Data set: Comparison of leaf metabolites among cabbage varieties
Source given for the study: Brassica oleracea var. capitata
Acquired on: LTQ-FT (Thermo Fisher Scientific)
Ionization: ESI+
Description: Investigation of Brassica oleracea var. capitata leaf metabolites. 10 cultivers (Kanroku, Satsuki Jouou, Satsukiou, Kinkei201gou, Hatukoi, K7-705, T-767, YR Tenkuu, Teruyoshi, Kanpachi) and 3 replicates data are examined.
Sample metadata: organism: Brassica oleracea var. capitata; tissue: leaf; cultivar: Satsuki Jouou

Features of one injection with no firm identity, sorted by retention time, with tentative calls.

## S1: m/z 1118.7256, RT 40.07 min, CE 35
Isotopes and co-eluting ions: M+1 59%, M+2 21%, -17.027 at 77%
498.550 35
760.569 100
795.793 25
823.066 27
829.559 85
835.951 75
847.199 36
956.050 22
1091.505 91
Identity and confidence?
Tentative composition C60H96N9O11+. This ion alone may not settle the call. Much of the strong signal is not assigned to this ion.

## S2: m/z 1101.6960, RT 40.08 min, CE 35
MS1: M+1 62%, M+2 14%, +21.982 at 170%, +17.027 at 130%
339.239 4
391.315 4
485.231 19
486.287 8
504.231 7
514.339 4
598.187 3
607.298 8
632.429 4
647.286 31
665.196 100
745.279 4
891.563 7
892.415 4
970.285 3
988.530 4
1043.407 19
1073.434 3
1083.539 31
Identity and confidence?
Tentative composition C60H93N8O11+.
Chance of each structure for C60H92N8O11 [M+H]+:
  Aureobasidin A, CCC(C)C1NC(=O)C2CCCN2C(=O)C(Cc2ccccc2)N(C)C(=O)C(Cc2ccccc2)NC(=O)C(C(C)C)N(C)C(=O)C(C(C)CC)OC(=O)C(C(C)(C)O)N(C)C(=O)C(CC(C)C)NC(=O)C(C(C)C)N(C)C1=O, p=30%
  CCC(C)C1OC(=O)C(C(C)(C)O)N(C)C(=O)C(CC(C)C)NC(=O)C(C(C)C)N(C)C(=O)C(CC(C)C)NC(=O)C2CCCN2C(=O)C(Cc2ccccc2)N(C)C(=O)C(Cc2ccccc2)NC(=O)C(C(C)C)N(C)C1=O, p=4%
  not listed, p=66%
Peaks:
  665.196 = C29H29N8O11+

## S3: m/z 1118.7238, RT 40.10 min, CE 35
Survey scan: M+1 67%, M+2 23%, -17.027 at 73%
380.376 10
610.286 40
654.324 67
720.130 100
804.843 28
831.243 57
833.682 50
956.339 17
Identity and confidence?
Tentative composition C60H96N9O11+. This ion alone may not settle the call. Much of the strong signal is not assigned to this ion.

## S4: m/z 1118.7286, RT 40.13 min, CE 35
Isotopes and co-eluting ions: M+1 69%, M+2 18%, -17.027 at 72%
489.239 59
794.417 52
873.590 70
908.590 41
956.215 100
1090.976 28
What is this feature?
Tentative composition C60H96N9O11+. This ion alone may not settle the call.

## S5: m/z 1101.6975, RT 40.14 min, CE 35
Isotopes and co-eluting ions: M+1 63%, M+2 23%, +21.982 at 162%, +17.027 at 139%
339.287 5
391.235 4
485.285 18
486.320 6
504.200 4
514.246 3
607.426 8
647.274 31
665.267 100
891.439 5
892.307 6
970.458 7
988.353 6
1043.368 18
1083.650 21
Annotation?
[M+H]+ of C60H92N8O11; a weak lead is Aureobasidin A, CCC(C)C1NC(=O)C2CCCN2C(=O)C(Cc2ccccc2)N(C)C(=O)C(Cc2ccccc2)NC(=O)C(C(C)C)N(C)C(=O)C(C(C)CC)OC(=O)C(C(C)(C)O)N(C)C(=O)C(CC(C)C)NC(=O)C(C(C)C)N(C)C1=O or something close to it. A better scan would help confirm this.
Chance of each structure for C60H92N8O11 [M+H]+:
  Aureobasidin A, CCC(C)C1NC(=O)C2CCCN2C(=O)C(Cc2ccccc2)N(C)C(=O)C(Cc2ccccc2)NC(=O)C(C(C)C)N(C)C(=O)C(C(C)CC)OC(=O)C(C(C)(C)O)N(C)C(=O)C(CC(C)C)NC(=O)C(C(C)C)N(C)C1=O, p=52%
  CCC(C)C1OC(=O)C(C(C)(C)O)N(C)C(=O)C(CC(C)C)NC(=O)C(C(C)C)N(C)C(=O)C(CC(C)C)NC(=O)C2CCCN2C(=O)C(Cc2ccccc2)N(C)C(=O)C(Cc2ccccc2)NC(=O)C(C(C)C)N(C)C1=O, p=9%
  CCC(C)C1NC(=O)C2CCCN2C(=O)C(Cc2ccccc2)N(C)C(=O)C(Cc2ccccc2)NC(=O)C(C(C)C)N(C)C(=O)C(C(C)CC)OC(=O)C(C(O)CC)N(C)C(=O)C(CC(C)C)NC(=O)C(C(C)C)N(C)C1=O, p=5%
  CCC(C)C1N=C(O)C2CCCN2C(=O)C(C(O)c2ccccc2)N(C)C(=O)C(Cc2ccccc2)N=C(O)C(C(C)C)N(C)C(=O)C(C(C)CC)OC(=O)C(C(C)C)N(C)C(=O)C(CC(C)C)N=C(O)C(C(C)C)N(C)C1=O, p=3%
  not listed, p=31%

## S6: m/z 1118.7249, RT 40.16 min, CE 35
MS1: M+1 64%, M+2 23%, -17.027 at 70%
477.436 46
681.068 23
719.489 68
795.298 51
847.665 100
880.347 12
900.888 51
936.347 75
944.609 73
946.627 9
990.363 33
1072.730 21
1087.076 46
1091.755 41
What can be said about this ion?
Tentative composition C60H96N9O11+. This ion alone may not settle the call. Much of the strong signal is not assigned to this ion.

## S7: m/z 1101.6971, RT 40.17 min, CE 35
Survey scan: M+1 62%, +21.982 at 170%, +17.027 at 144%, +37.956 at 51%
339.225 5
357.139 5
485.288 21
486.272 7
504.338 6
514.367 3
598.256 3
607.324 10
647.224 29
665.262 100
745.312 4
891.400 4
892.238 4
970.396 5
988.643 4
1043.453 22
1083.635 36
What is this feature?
[M+H]+ of C60H92N8O11; a weak lead is Aureobasidin A, CCC(C)C1NC(=O)C2CCCN2C(=O)C(Cc2ccccc2)N(C)C(=O)C(Cc2ccccc2)NC(=O)C(C(C)C)N(C)C(=O)C(C(C)CC)OC(=O)C(C(C)(C)O)N(C)C(=O)C(CC(C)C)NC(=O)C(C(C)C)N(C)C1=O or something close to it. A better scan would help confirm this.
Chance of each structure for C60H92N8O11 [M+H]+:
  Aureobasidin A, CCC(C)C1NC(=O)C2CCCN2C(=O)C(Cc2ccccc2)N(C)C(=O)C(Cc2ccccc2)NC(=O)C(C(C)C)N(C)C(=O)C(C(C)CC)OC(=O)C(C(C)(C)O)N(C)C(=O)C(CC(C)C)NC(=O)C(C(C)C)N(C)C1=O, p=52%
  CCC(C)C1OC(=O)C(C(C)(C)O)N(C)C(=O)C(CC(C)C)NC(=O)C(C(C)C)N(C)C(=O)C(CC(C)C)NC(=O)C2CCCN2C(=O)C(Cc2ccccc2)N(C)C(=O)C(Cc2ccccc2)NC(=O)C(C(C)C)N(C)C1=O, p=9%
  CCC(C)C1NC(=O)C2CCCN2C(=O)C(Cc2ccccc2)N(C)C(=O)C(Cc2ccccc2)NC(=O)C(C(C)C)N(C)C(=O)C(C(C)CC)OC(=O)C(C(O)CC)N(C)C(=O)C(CC(C)C)NC(=O)C(C(C)C)N(C)C1=O, p=5%
  CCC(C)C1N=C(O)C2CCCN2C(=O)C(C(O)c2ccccc2)N(C)C(=O)C(Cc2ccccc2)N=C(O)C(C(C)C)N(C)C(=O)C(C(C)CC)OC(=O)C(C(C)C)N(C)C(=O)C(CC(C)C)N=C(O)C(C(C)C)N(C)C1=O, p=3%
  not listed, p=31%

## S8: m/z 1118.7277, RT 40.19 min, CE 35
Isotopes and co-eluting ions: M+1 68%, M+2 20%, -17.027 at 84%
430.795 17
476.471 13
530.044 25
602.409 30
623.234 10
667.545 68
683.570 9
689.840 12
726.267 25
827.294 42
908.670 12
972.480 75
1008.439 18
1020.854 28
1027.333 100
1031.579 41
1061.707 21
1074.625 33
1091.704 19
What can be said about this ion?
Tentative composition C60H96N9O11+. This ion alone may not settle the call. Much of the strong signal is not assigned to this ion.

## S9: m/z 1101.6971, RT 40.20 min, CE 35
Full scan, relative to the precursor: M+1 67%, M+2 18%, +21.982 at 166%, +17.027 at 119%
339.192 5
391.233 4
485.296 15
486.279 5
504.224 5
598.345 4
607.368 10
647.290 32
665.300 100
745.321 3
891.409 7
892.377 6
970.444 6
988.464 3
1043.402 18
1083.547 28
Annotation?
[M+H]+ of C60H92N8O11; a weak lead is Aureobasidin A, CCC(C)C1NC(=O)C2CCCN2C(=O)C(Cc2ccccc2)N(C)C(=O)C(Cc2ccccc2)NC(=O)C(C(C)C)N(C)C(=O)C(C(C)CC)OC(=O)C(C(C)(C)O)N(C)C(=O)C(CC(C)C)NC(=O)C(C(C)C)N(C)C1=O or something close to it. A better scan would help confirm this.
Chance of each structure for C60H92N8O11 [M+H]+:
  Aureobasidin A, CCC(C)C1NC(=O)C2CCCN2C(=O)C(Cc2ccccc2)N(C)C(=O)C(Cc2ccccc2)NC(=O)C(C(C)C)N(C)C(=O)C(C(C)CC)OC(=O)C(C(C)(C)O)N(C)C(=O)C(CC(C)C)NC(=O)C(C(C)C)N(C)C1=O, p=52%
  CCC(C)C1OC(=O)C(C(C)(C)O)N(C)C(=O)C(CC(C)C)NC(=O)C(C(C)C)N(C)C(=O)C(CC(C)C)NC(=O)C2CCCN2C(=O)C(Cc2ccccc2)N(C)C(=O)C(Cc2ccccc2)NC(=O)C(C(C)C)N(C)C1=O, p=10%
  CCC(C)C1N=C(O)C2CCCN2C(=O)C(C(O)c2ccccc2)N(C)C(=O)C(Cc2ccccc2)N=C(O)C(C(C)C)N(C)C(=O)C(C(C)CC)OC(=O)C(C(C)C)N(C)C(=O)C(CC(C)C)N=C(O)C(C(C)C)N(C)C1=O, p=5%
  CCC(C)C1NC(=O)C2CCCN2C(=O)C(Cc2ccccc2)N(C)C(=O)C(Cc2ccccc2)NC(=O)C(C(C)C)N(C)C(=O)C(C(C)CC)OC(=O)C(C(O)CC)N(C)C(=O)C(CC(C)C)NC(=O)C(C(C)C)N(C)C1=O, p=4%
  CCC(C)C1NC(=O)C2CCCN2C(=O)C(Cc2ccccc2)N(C)C(=O)C(Cc2ccccc2)NC(=O)C(C(C)C)N(C)C(=O)C(C(C)CC)OC(=O)C(C(C)CO)N(C)C(=O)C(CC(C)C)NC(=O)C(C(C)C)N(C)C1=O, p=3%
  not listed, p=26%

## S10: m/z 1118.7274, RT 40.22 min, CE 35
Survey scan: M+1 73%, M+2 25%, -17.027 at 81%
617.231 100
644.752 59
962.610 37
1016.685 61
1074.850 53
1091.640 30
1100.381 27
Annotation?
Tentative composition C60H96N9O11+. This ion alone may not settle the call.

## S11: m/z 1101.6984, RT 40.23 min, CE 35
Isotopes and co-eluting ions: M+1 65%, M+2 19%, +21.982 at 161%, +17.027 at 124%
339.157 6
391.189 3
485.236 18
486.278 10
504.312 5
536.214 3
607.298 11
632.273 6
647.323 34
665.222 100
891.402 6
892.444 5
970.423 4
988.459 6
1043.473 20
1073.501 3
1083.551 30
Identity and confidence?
[M+H]+ of C60H92N8O11; a weak lead is Aureobasidin A, CCC(C)C1NC(=O)C2CCCN2C(=O)C(Cc2ccccc2)N(C)C(=O)C(Cc2ccccc2)NC(=O)C(C(C)C)N(C)C(=O)C(C(C)CC)OC(=O)C(C(C)(C)O)N(C)C(=O)C(CC(C)C)NC(=O)C(C(C)C)N(C)C1=O or something close to it.
Chance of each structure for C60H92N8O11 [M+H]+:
  Aureobasidin A, CCC(C)C1NC(=O)C2CCCN2C(=O)C(Cc2ccccc2)N(C)C(=O)C(Cc2ccccc2)NC(=O)C(C(C)C)N(C)C(=O)C(C(C)CC)OC(=O)C(C(C)(C)O)N(C)C(=O)C(CC(C)C)NC(=O)C(C(C)C)N(C)C1=O, p=56%
  not listed, p=44%
Peaks:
  665.222 = C31H33N6O11+

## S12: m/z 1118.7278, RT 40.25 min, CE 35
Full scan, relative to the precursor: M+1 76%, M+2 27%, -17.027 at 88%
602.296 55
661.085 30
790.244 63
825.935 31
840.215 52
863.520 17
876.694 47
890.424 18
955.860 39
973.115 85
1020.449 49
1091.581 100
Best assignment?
Tentative composition C60H96N9O11+. This ion alone may not settle the call. Much of the strong signal is not assigned to this ion.

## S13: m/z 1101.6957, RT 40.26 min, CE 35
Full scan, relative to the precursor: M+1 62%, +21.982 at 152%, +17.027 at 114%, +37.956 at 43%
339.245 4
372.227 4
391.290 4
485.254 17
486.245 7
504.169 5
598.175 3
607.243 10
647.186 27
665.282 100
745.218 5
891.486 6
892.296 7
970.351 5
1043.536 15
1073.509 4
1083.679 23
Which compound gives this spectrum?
[M+H]+ of C60H92N8O11; a weak lead is Aureobasidin A, CCC(C)C1NC(=O)C2CCCN2C(=O)C(Cc2ccccc2)N(C)C(=O)C(Cc2ccccc2)NC(=O)C(C(C)C)N(C)C(=O)C(C(C)CC)OC(=O)C(C(C)(C)O)N(C)C(=O)C(CC(C)C)NC(=O)C(C(C)C)N(C)C1=O or something close to it. Likely class: Peptidomimetics. A better scan would help confirm this.
Chance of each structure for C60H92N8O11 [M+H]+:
  Aureobasidin A, CCC(C)C1NC(=O)C2CCCN2C(=O)C(Cc2ccccc2)N(C)C(=O)C(Cc2ccccc2)NC(=O)C(C(C)C)N(C)C(=O)C(C(C)CC)OC(=O)C(C(C)(C)O)N(C)C(=O)C(CC(C)C)NC(=O)C(C(C)C)N(C)C1=O, p=52%
  CCC(C)C1OC(=O)C(C(C)(C)O)N(C)C(=O)C(CC(C)C)NC(=O)C(C(C)C)N(C)C(=O)C(CC(C)C)NC(=O)C2CCCN2C(=O)C(Cc2ccccc2)N(C)C(=O)C(Cc2ccccc2)NC(=O)C(C(C)C)N(C)C1=O, p=10%
  CCC(C)C1N=C(O)C2CCCN2C(=O)C(C(O)c2ccccc2)N(C)C(=O)C(Cc2ccccc2)N=C(O)C(C(C)C)N(C)C(=O)C(C(C)CC)OC(=O)C(C(C)C)N(C)C(=O)C(CC(C)C)N=C(O)C(C(C)C)N(C)C1=O, p=5%
  CCC(C)C1NC(=O)C2CCCN2C(=O)C(Cc2ccccc2)N(C)C(=O)C(Cc2ccccc2)NC(=O)C(C(C)C)N(C)C(=O)C(C(C)CC)OC(=O)C(C(O)CC)N(C)C(=O)C(CC(C)C)NC(=O)C(C(C)C)N(C)C1=O, p=4%
  CCC(C)C1NC(=O)C2CCCN2C(=O)C(Cc2ccccc2)N(C)C(=O)C(Cc2ccccc2)NC(=O)C(C(C)C)N(C)C(=O)C(C(C)CC)OC(=O)C(C(C)CO)N(C)C(=O)C(CC(C)C)NC(=O)C(C(C)C)N(C)C1=O, p=3%
  not listed, p=26%
Peaks:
  665.282 = C34H41N4O10+
  891.486 = C47H67N6O11+
  1083.679 = C60H91N8O10+

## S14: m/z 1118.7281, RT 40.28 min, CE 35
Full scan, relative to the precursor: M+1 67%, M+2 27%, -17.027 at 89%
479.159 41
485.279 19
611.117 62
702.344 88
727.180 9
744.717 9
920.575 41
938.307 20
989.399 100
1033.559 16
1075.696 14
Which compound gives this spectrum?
Tentative composition C60H96N9O11+. This ion alone may not settle the call.

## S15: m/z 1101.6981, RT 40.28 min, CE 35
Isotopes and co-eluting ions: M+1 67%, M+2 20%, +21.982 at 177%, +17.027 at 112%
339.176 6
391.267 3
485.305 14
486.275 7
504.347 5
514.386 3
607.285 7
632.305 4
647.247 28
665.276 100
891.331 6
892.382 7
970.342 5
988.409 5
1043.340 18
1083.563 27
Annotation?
[M+H]+ of C60H92N8O11; a weak lead is Aureobasidin A, CCC(C)C1NC(=O)C2CCCN2C(=O)C(Cc2ccccc2)N(C)C(=O)C(Cc2ccccc2)NC(=O)C(C(C)C)N(C)C(=O)C(C(C)CC)OC(=O)C(C(C)(C)O)N(C)C(=O)C(CC(C)C)NC(=O)C(C(C)C)N(C)C1=O or something close to it. A better scan would help confirm this.
Chance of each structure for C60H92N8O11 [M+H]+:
  Aureobasidin A, CCC(C)C1NC(=O)C2CCCN2C(=O)C(Cc2ccccc2)N(C)C(=O)C(Cc2ccccc2)NC(=O)C(C(C)C)N(C)C(=O)C(C(C)CC)OC(=O)C(C(C)(C)O)N(C)C(=O)C(CC(C)C)NC(=O)C(C(C)C)N(C)C1=O, p=52%
  CCC(C)C1OC(=O)C(C(C)(C)O)N(C)C(=O)C(CC(C)C)NC(=O)C(C(C)C)N(C)C(=O)C(CC(C)C)NC(=O)C2CCCN2C(=O)C(Cc2ccccc2)N(C)C(=O)C(Cc2ccccc2)NC(=O)C(C(C)C)N(C)C1=O, p=9%
  CCC(C)C1NC(=O)C2CCCN2C(=O)C(Cc2ccccc2)N(C)C(=O)C(Cc2ccccc2)NC(=O)C(C(C)C)N(C)C(=O)C(C(C)CC)OC(=O)C(C(O)CC)N(C)C(=O)C(CC(C)C)NC(=O)C(C(C)C)N(C)C1=O, p=5%
  CCC(C)C1N=C(O)C2CCCN2C(=O)C(C(O)c2ccccc2)N(C)C(=O)C(Cc2ccccc2)N=C(O)C(C(C)C)N(C)C(=O)C(C(C)CC)OC(=O)C(C(C)C)N(C)C(=O)C(CC(C)C)N=C(O)C(C(C)C)N(C)C1=O, p=3%
  not listed, p=31%

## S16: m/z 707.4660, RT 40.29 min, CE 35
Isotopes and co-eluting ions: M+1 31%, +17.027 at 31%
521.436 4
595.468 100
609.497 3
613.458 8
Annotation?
Tentatively the lipid PA 37:6 (C40H67O8P, [M+H]+).

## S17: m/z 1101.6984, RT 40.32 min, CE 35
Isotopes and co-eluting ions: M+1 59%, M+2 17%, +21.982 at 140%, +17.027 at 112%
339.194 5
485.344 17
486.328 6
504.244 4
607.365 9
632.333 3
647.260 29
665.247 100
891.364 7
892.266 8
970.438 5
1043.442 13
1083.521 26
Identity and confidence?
[M+H]+ of C60H92N8O11; a weak lead is Aureobasidin A, CCC(C)C1NC(=O)C2CCCN2C(=O)C(Cc2ccccc2)N(C)C(=O)C(Cc2ccccc2)NC(=O)C(C(C)C)N(C)C(=O)C(C(C)CC)OC(=O)C(C(C)(C)O)N(C)C(=O)C(CC(C)C)NC(=O)C(C(C)C)N(C)C1=O or something close to it. Likely class: Peptidomimetics. A better scan would help confirm this.
Chance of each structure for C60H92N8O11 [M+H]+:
  Aureobasidin A, CCC(C)C1NC(=O)C2CCCN2C(=O)C(Cc2ccccc2)N(C)C(=O)C(Cc2ccccc2)NC(=O)C(C(C)C)N(C)C(=O)C(C(C)CC)OC(=O)C(C(C)(C)O)N(C)C(=O)C(CC(C)C)NC(=O)C(C(C)C)N(C)C1=O, p=52%
  CCC(C)C1OC(=O)C(C(C)(C)O)N(C)C(=O)C(CC(C)C)NC(=O)C(C(C)C)N(C)C(=O)C(CC(C)C)NC(=O)C2CCCN2C(=O)C(Cc2ccccc2)N(C)C(=O)C(Cc2ccccc2)NC(=O)C(C(C)C)N(C)C1=O, p=9%
  CCC(C)C1NC(=O)C2CCCN2C(=O)C(Cc2ccccc2)N(C)C(=O)C(Cc2ccccc2)NC(=O)C(C(C)C)N(C)C(=O)C(C(C)CC)OC(=O)C(C(O)CC)N(C)C(=O)C(CC(C)C)NC(=O)C(C(C)C)N(C)C1=O, p=5%
  CCC(C)C1N=C(O)C2CCCN2C(=O)C(C(O)c2ccccc2)N(C)C(=O)C(Cc2ccccc2)N=C(O)C(C(C)C)N(C)C(=O)C(C(C)CC)OC(=O)C(C(C)C)N(C)C(=O)C(CC(C)C)N=C(O)C(C(C)C)N(C)C1=O, p=3%
  CCC(C)C1NC(=O)C2CCCN2C(=O)C(Cc2ccccc2)N(C)C(=O)C(Cc2ccccc2)NC(=O)C(C(C)C)N(C)C(=O)C(C(C)CC)OC(=O)C(C(C)(C)O)N(C)C(=O)C(C(C)CC)NC(=O)C(C(C)C)N(C)C1=O, p=3%
  not listed, p=28%
Peaks:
  665.247 = C33H37N4O11+

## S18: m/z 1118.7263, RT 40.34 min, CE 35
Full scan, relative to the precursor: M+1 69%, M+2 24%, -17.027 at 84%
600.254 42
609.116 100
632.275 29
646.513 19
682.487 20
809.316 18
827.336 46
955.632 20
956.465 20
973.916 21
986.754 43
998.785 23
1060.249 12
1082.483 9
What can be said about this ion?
Tentative composition C60H96N9O11+. This ion alone may not settle the call. Much of the strong signal is not assigned to this ion.

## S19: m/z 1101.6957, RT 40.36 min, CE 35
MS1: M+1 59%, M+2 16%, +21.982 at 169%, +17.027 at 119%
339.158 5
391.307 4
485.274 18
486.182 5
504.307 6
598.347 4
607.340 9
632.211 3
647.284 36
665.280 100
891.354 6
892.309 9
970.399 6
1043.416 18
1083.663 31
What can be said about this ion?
[M+H]+ of C60H92N8O11; a weak lead is Aureobasidin A, CCC(C)C1NC(=O)C2CCCN2C(=O)C(Cc2ccccc2)N(C)C(=O)C(Cc2ccccc2)NC(=O)C(C(C)C)N(C)C(=O)C(C(C)CC)OC(=O)C(C(C)(C)O)N(C)C(=O)C(CC(C)C)NC(=O)C(C(C)C)N(C)C1=O or something close to it. Likely class: Peptidomimetics. A better scan would help confirm this.
Chance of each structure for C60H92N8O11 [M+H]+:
  Aureobasidin A, CCC(C)C1NC(=O)C2CCCN2C(=O)C(Cc2ccccc2)N(C)C(=O)C(Cc2ccccc2)NC(=O)C(C(C)C)N(C)C(=O)C(C(C)CC)OC(=O)C(C(C)(C)O)N(C)C(=O)C(CC(C)C)NC(=O)C(C(C)C)N(C)C1=O, p=52%
  CCC(C)C1OC(=O)C(C(C)(C)O)N(C)C(=O)C(CC(C)C)NC(=O)C(C(C)C)N(C)C(=O)C(CC(C)C)NC(=O)C2CCCN2C(=O)C(Cc2ccccc2)N(C)C(=O)C(Cc2ccccc2)NC(=O)C(C(C)C)N(C)C1=O, p=10%
  CCC(C)C1N=C(O)C2CCCN2C(=O)C(C(O)c2ccccc2)N(C)C(=O)C(Cc2ccccc2)N=C(O)C(C(C)C)N(C)C(=O)C(C(C)CC)OC(=O)C(C(C)C)N(C)C(=O)C(CC(C)C)N=C(O)C(C(C)C)N(C)C1=O, p=5%
  CCC(C)C1NC(=O)C2CCCN2C(=O)C(Cc2ccccc2)N(C)C(=O)C(Cc2ccccc2)NC(=O)C(C(C)C)N(C)C(=O)C(C(C)CC)OC(=O)C(C(O)CC)N(C)C(=O)C(CC(C)C)NC(=O)C(C(C)C)N(C)C1=O, p=4%
  CCC(C)C1NC(=O)C2CCCN2C(=O)C(Cc2ccccc2)N(C)C(=O)C(Cc2ccccc2)NC(=O)C(C(C)C)N(C)C(=O)C(C(C)CC)OC(=O)C(C(C)CO)N(C)C(=O)C(CC(C)C)NC(=O)C(C(C)C)N(C)C1=O, p=3%
  not listed, p=26%
Peaks:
  665.280 = C34H41N4O10+
